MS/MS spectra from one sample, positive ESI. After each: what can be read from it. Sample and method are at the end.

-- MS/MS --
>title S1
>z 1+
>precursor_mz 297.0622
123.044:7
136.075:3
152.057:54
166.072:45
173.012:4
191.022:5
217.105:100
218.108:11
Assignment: By mass alone: 166.072 C6H8N5O+, 123.044 C7H7O2+. Elutes at 34 s.

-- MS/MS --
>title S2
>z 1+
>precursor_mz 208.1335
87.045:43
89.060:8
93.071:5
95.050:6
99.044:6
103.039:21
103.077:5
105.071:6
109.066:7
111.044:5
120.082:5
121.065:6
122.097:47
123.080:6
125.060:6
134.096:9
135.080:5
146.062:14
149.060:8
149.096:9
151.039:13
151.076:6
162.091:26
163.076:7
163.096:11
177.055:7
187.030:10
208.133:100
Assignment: Best ion formula, uncertain: C12H18NO2+. Elutes at 53 s.
Peaks: m/z 208.133 C12H18NO2+ (precursor); m/z 163.076 C10H11O2+; m/z 162.091 C10H12NO+; m/z 151.076 C9H11O2+; m/z 149.096 C10H13O+; m/z 149.060 C9H9O2+; m/z 135.080 C9H11O+; m/z 134.096 C9H12N+; m/z 125.060 C7H9O2+; m/z 123.080 C8H11O+; m/z 122.097 C8H12N+; m/z 121.065 C8H9O+; m/z 111.044 C6H7O2+; m/z 99.044 C5H7O2+; m/z 95.050 C6H7O+; m/z 87.045 C4H7O2+

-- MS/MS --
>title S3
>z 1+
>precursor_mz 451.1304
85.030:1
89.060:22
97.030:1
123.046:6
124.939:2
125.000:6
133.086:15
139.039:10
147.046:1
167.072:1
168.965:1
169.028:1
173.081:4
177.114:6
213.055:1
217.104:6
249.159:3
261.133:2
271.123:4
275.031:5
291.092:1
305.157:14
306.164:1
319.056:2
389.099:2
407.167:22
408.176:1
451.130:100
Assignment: By mass alone: 139.039 C7H7O3+, 89.060 C4H9O2+. Elutes at 55 s.

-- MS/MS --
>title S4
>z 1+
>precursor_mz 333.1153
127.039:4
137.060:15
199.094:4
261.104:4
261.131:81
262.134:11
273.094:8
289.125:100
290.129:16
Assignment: [M+Na]+ of C12H22O9; best candidate, uncertain: O=C(O)C(=O)OCCOCCOCCOCCOCCO. Elutes at 48 s.
Ranked candidates for C12H22O9 [M+Na]+: 63% O=C(O)C(=O)OCCOCCOCCOCCOCCO; 37% something else
Peaks: m/z 289.125 C11H22NaO7+; m/z 273.094 C10H18NaO7+; m/z 261.131 C10H22NaO6+; m/z 137.060 C8H9O2+

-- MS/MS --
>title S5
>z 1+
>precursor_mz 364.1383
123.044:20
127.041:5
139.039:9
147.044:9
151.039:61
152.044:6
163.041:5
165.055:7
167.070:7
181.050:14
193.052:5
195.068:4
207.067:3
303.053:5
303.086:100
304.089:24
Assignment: Best ion formula, uncertain: C18H22NO7+. Elutes at 66 s.
Peaks: m/z 303.086 C16H15O6+; m/z 181.050 C9H9O4+; m/z 167.070 C9H11O3+; m/z 165.055 C9H9O3+; m/z 151.039 C8H7O3+; m/z 147.044 C9H7O2+; m/z 139.039 C7H7O3+; m/z 123.044 C7H7O2+

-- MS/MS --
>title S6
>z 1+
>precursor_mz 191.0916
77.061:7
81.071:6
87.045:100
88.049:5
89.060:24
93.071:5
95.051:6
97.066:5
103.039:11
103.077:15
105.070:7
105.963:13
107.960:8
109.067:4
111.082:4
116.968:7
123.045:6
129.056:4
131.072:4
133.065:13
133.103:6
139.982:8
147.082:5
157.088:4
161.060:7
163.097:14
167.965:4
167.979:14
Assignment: Likely formula C8H14O5 ([M+H]+, ion C8H15O5+). Elutes at 41 s.
Ranked candidates for C8H14O5 [M+H]+: 14% Diethylene glycol diacetate, CC(=O)OCCOCCOC(C)=O; 86% something else
Peaks: m/z 163.097 C7H15O4+; m/z 123.045 C7H7O2+; m/z 103.039 C4H7O3+; m/z 89.060 C4H9O2+; m/z 87.045 C4H7O2+

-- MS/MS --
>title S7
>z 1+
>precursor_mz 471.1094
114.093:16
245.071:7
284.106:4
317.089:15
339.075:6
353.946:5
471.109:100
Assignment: Best ion formula, uncertain: C18H24NaO13+. This ion alone may not settle the call. Elutes at 68 s.

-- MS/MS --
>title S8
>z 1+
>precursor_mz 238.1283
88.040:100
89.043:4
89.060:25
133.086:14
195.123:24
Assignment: [M+H]+ of C9H19NO6, probably 2-[2-[2-(2-hydroxyethoxy)ethoxy]ethoxy]ethyl carbamate, NC(=O)OCCOCCOCCOCCO. Class: Carboxylic acids and derivatives. Elutes at 52 s.
Ranked candidates for C9H19NO6 [M+H]+: 73% 2-[2-[2-(2-hydroxyethoxy)ethoxy]ethoxy]ethyl carbamate, NC(=O)OCCOCCOCCOCCO; 27% something else
Peaks: m/z 195.123 C8H19O5+; m/z 89.060 C4H9O2+ from *CCOCCO; m/z 88.040 C3H6NO2+

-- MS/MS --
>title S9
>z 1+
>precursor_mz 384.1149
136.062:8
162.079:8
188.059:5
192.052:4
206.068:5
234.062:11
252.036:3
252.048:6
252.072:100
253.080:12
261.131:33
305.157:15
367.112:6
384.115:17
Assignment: [M+H]+ of C14H17N5O8, probably S-N6-succinyladenosine, O=C(O)CC(Nc1ncnc2c1ncn2C1OC(CO)C(O)C1O)C(=O)O. Class: Purine nucleosides. Elutes at 46 s.
Ranked candidates for C14H17N5O8 [M+H]+: 77% S-N6-succinyladenosine, O=C(O)CC(Nc1ncnc2c1ncn2C1OC(CO)C(O)C1O)C(=O)O; 3% O=C(O)CN(CC(=O)O)c1ncnc2c1ncn2C1OC(CO)C(O)C1O; 3% Nc1nc2c(c(=O)[nH]1)n(CC=CC(=O)O)c(=O)n2C1OC(CO)C(O)C1O; 17% something else
Peaks: m/z 384.115 C14H18N5O8+ (precursor); m/z 252.072 C9H10N5O4+ from *n1cnc2c(NC(CC(=O)O)C(=O)O)ncnc21; m/z 234.062 C9H8N5O3+; m/z 206.068 C8H8N5O2+; m/z 192.052 C7H6N5O2+; m/z 136.062 C5H6N5+ protonated adenine

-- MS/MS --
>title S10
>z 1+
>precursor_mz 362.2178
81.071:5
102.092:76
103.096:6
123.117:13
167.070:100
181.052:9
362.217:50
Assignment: By mass alone: 123.117 C9H15+, 102.092 C5H12NO+. Formula candidates: C17H32NO7+ (score 0.34, explains 55%). Elutes at 51 s.

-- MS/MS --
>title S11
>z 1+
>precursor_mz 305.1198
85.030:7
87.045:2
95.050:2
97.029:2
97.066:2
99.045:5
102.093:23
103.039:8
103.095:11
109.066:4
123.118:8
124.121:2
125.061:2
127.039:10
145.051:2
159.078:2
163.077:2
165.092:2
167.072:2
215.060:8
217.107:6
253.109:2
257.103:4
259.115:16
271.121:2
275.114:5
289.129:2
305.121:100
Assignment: Neutral losses: CH2O2 to 259.115. By mass alone: 145.051 C7H5N4+, 127.039 C6H7O3+, 103.039 C4H7O3+. Elutes at 54 s.

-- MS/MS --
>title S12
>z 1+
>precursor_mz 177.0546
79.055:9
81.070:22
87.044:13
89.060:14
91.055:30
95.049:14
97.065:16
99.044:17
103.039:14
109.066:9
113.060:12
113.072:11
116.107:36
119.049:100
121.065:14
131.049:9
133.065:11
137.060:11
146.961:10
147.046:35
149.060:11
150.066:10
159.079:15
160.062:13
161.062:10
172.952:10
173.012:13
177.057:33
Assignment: Best ion formula, uncertain: C10H9O3+. Elutes at 32 s.

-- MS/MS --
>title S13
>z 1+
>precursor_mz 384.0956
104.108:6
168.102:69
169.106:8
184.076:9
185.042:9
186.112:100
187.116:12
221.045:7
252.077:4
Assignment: Not annotated. Elutes at 61 s.

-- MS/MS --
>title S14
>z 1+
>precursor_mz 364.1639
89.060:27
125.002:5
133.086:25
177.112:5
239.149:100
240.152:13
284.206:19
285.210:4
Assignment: By mass alone: 89.060 C4H9O2+. Elutes at 43 s.

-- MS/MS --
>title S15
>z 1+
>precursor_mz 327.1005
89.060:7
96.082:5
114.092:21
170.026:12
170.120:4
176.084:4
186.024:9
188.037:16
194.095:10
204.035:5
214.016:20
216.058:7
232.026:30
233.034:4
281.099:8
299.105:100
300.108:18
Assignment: By mass alone: 114.092 C6H12NO+, 89.060 C4H9O2+. Elutes at 67 s.

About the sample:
Species: Homo sapiens
Acquired on: Q Exactive
Preparation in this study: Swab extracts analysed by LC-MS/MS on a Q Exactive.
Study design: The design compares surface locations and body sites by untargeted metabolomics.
Run details: material: skin swab; area: right
Project: MS Human habitat Group 3
Accession: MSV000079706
